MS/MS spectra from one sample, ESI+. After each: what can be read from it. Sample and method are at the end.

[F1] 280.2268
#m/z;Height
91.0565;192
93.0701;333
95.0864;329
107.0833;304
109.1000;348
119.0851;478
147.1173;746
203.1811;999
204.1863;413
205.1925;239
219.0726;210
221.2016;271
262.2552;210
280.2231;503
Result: Small ions: 147.1173 C11H15+, 119.0851 C9H11+, 93.0701 C7H9+. tR 7.6 min.

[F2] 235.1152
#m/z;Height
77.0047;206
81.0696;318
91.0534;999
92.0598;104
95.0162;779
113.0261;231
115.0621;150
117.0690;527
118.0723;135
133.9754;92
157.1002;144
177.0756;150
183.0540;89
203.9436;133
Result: Small ions: 157.1002 C12H13+, 117.0690 C9H9+, 91.0534 C7H7+, 81.0696 C6H9+. Possible markers: 91.0534 (benzyl or tropylium). tR 7.6 min.

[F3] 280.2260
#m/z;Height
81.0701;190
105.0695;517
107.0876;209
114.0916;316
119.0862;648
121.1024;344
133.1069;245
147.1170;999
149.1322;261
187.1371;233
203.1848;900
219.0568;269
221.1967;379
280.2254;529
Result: Ion formula C17H30NO2+; adduct and structure open. tR 7.6 min.

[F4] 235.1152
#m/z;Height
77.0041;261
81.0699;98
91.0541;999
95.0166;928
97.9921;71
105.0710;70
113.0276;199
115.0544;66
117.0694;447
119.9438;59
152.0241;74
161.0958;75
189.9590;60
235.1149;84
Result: Small ions: 117.0694 C9H9+, 115.0544 C9H7+, 91.0541 C7H7+, 81.0699 C6H9+. Possible markers: 91.0541 (benzyl or tropylium). tR 7.7 min.

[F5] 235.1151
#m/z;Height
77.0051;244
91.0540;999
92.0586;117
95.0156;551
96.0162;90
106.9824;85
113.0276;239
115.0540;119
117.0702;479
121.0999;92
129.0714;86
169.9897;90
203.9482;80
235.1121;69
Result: Small ions: 117.0702 C9H9+, 115.0540 C9H7+, 91.0540 C7H7+. Possible markers: 91.0540 (benzyl or tropylium). tR 7.7 min.

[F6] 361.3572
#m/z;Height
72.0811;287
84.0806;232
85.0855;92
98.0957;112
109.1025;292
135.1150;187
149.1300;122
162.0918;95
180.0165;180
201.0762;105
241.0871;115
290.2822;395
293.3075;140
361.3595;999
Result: Small ions: 98.0957 C6H12N+, 84.0806 C5H10N+, 72.0811 C4H10N+. Possible markers: 84.0806 (lysine or pipecolate immonium). tR 7.7 min.

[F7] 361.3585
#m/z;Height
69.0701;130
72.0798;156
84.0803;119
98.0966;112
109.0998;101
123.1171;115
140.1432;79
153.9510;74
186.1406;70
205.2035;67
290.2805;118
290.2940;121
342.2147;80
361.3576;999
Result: Best ion formula, uncertain: C24H45N2+. This scan alone may not settle the call. tR 7.7 min.

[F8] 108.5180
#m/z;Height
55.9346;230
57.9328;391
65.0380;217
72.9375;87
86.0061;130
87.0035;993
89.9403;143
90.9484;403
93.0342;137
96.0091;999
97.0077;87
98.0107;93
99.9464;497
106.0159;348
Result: Not annotated. tR 7.8 min.

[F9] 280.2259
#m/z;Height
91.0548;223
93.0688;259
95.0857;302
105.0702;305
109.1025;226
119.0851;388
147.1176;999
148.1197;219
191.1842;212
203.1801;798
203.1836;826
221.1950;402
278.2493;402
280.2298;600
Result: Small ions: 119.0851 C9H11+, 105.0702 C8H9+, 95.0857 C7H11+, 93.0688 C7H9+, 91.0548 C7H7+. Possible markers: 91.0548 (benzyl or tropylium). tR 7.8 min.

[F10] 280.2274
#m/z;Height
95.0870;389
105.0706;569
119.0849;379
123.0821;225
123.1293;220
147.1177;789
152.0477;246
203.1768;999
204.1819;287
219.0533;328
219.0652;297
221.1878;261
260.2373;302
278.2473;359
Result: Small ions: 119.0849 C9H11+. tR 7.8 min.

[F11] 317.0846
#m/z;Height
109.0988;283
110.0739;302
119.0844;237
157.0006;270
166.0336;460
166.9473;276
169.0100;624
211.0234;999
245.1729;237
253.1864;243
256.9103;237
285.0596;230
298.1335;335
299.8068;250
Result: Precursor loses CH4O to 285.0596. Small ions: 119.0844 C9H11+. tR 7.8 min.

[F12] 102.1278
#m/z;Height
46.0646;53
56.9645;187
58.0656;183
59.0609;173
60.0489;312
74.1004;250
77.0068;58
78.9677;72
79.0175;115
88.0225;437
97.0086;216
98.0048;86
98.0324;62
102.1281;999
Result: Likely formula C6H15N ([M+H]+, ion C6H16N+). Some main peaks are unassigned, so the spectrum may be mixed. tR 7.8 min.

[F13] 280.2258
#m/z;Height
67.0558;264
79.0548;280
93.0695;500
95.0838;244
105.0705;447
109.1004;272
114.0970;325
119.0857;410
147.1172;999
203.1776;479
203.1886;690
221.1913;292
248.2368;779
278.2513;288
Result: Best ion formula, uncertain: C17H30NO2+. tR 7.9 min.

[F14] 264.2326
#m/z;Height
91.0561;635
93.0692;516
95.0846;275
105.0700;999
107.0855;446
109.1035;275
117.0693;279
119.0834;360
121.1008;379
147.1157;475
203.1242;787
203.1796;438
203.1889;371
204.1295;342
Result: Best ion formula, uncertain: C17H30NO+. Some main peaks are unassigned, so the spectrum may be mixed. tR 7.9 min.

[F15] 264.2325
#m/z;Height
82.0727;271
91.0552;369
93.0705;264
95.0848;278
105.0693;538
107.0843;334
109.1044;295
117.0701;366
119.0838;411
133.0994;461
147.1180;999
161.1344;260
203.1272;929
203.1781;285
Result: Ion formula C17H30NO+; adduct and structure open. This scan alone may not settle the call. Some main peaks are unassigned, so the spectrum may be mixed. tR 7.9 min.

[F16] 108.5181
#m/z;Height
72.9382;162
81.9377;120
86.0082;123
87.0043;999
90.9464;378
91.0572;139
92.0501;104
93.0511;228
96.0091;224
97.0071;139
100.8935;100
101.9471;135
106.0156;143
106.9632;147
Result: No confident match or formula. tR 7.9 min.

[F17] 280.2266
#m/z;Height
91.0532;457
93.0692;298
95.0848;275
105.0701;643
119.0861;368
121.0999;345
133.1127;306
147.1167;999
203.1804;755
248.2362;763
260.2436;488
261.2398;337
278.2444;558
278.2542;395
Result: Best ion formula, uncertain: C17H30NO2+. tR 7.9 min.

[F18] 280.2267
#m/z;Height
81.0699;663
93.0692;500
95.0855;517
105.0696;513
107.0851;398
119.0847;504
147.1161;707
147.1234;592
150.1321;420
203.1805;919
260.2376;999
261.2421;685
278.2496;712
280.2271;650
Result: Best ion formula, uncertain: C17H30NO2+. tR 7.9 min.

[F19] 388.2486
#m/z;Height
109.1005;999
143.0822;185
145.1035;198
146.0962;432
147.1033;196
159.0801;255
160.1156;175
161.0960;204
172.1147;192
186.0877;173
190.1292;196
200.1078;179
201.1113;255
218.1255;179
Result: Best ion formula, uncertain: C23H34NO4+. Confidence 0.59. tR 7.9 min.
Annotated peaks: m/z 201.1113 C10H17O4+; m/z 161.0960 C11H13O+; m/z 159.0801 C11H11O+; m/z 147.1033 C10H13N+•; m/z 146.0962 C10H12N+; m/z 109.1005 C8H13+

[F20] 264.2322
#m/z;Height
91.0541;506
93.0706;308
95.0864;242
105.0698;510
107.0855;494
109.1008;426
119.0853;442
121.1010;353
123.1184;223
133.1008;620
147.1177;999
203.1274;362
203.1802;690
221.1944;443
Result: Ion formula C17H30NO+; adduct and structure open. Confidence 0.97. tR 8.0 min.
Annotated peaks: m/z 203.1802 C15H23+ loss of C2H7NO; m/z 133.1008 C10H13+; m/z 121.1010 C9H13+; m/z 119.0853 C9H11+; m/z 109.1008 C8H13+; m/z 107.0855 C8H11+; m/z 105.0698 C8H9+; m/z 93.0706 C7H9+; m/z 91.0541 C7H7+

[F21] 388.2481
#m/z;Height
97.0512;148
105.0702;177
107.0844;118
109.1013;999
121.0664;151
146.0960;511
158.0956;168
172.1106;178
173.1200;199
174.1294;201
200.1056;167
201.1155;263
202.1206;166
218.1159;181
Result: Best ion formula, uncertain: C23H34NO4+. Confidence 0.63. tR 8.0 min.
Annotated peaks: m/z 218.1159 C13H16NO2+; m/z 201.1155 C13H15NO+•; m/z 200.1056 C13H14NO+; m/z 173.1200 C12H15N+•; m/z 158.0956 C11H12N+; m/z 146.0960 C10H12N+; m/z 109.1013 C8H13+; m/z 107.0844 C8H11+; m/z 105.0702 C8H9+

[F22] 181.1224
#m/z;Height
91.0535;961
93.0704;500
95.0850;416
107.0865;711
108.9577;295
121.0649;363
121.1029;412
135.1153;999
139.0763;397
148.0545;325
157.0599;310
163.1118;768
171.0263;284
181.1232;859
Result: Ion formula C11H17O2+; adduct and structure open. This scan alone may not settle the call. tR 8.0 min.

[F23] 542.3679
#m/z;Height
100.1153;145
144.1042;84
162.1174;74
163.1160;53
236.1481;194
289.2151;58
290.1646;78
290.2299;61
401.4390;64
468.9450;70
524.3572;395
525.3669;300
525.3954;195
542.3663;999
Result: Best ion formula, uncertain: C29H52NO8+. Confidence 0.57. tR 8.0 min.
Annotated peaks: m/z 542.3663 precursor; m/z 525.3669 C29H51NO7+•; m/z 524.3572 C29H50NO7+ loss of H2O; m/z 290.1646 C21H22O+•; m/z 289.2151 C19H29O2+; m/z 236.1481 C10H22NO5+

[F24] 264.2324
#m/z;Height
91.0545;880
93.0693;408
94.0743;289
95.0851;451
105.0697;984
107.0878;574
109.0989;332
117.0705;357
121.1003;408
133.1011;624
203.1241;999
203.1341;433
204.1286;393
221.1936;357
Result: Best ion formula, uncertain: C17H30NO+. tR 8.1 min.

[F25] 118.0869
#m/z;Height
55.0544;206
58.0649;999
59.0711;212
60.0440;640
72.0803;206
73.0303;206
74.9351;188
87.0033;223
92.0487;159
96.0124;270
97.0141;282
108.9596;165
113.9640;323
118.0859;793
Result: Precursor loses CH2O2 to 72.0803, C2H4O2 to 58.0649. Small ions: 72.0803 C4H10N+, 60.0440 C2H6NO+, 58.0649 C3H8N+, 55.0544 C4H7+. tR 8.1 min.

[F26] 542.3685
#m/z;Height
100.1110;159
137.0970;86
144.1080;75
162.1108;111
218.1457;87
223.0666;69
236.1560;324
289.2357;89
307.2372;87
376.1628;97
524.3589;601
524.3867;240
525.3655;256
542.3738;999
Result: Precursor loses H2O to 524.3589. Small ions: 100.1110 C6H14N+. tR 8.1 min.

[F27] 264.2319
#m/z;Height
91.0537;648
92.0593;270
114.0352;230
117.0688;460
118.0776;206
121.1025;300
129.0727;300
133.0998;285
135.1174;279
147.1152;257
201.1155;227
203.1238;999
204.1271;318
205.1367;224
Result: Best ion formula, uncertain: C17H30NO+. Some main peaks are unassigned, so the spectrum may be mixed. tR 8.1 min.

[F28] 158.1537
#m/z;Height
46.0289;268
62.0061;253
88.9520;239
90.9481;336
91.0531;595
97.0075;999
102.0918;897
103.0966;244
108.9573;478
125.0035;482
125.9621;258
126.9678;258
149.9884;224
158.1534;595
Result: Best ion formula, uncertain: C9H20NO+. Some main peaks are unassigned, so the spectrum may be mixed. tR 8.1 min.

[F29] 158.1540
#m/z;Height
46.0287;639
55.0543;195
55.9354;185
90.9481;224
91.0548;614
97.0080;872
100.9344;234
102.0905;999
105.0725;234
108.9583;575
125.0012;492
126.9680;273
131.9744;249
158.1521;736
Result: Precursor loses C4H8 to 102.0905. Small ions: 55.0543 C4H7+. tR 8.1 min.

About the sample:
Sample origin: Dictyotales
Acquired on: UHPLC-ESI-MS qTof
Study design: Metabolomic profiles of a worldwide collection of brown algae of the order Dictyotales were acquired to link chemistry to phylogeny and environment. Runs are individual algal specimens plus methanol blanks.
Preparation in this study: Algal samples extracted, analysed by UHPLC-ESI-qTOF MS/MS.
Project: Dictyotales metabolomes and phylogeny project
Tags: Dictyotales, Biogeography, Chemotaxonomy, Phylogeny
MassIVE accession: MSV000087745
